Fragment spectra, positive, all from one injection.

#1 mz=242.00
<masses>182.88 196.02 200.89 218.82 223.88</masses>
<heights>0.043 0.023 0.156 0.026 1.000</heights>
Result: Likely inorganic or metal-containing ion. RT = 1.1 min

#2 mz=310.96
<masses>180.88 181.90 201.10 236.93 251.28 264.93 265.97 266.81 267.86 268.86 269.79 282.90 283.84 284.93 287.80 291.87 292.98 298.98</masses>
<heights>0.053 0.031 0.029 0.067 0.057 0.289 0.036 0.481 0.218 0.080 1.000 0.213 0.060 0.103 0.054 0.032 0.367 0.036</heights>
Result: Likely inorganic or metal-containing ion. RT = 1.2 min

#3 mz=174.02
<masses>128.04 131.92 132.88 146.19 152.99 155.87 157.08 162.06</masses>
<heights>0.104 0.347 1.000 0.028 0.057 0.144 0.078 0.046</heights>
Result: Likely inorganic or metal-containing ion. RT = 1.2 min

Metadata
Sample origin: Ircinia campana
Instrument: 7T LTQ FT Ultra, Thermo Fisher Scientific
Sample metadata: material: seawater dissolved organic matter extract; treatment: exhalent seawater; method: reverse phase LC, positive ESI, FT-ICR; setting: near-shore hard bottom reef
Dataset: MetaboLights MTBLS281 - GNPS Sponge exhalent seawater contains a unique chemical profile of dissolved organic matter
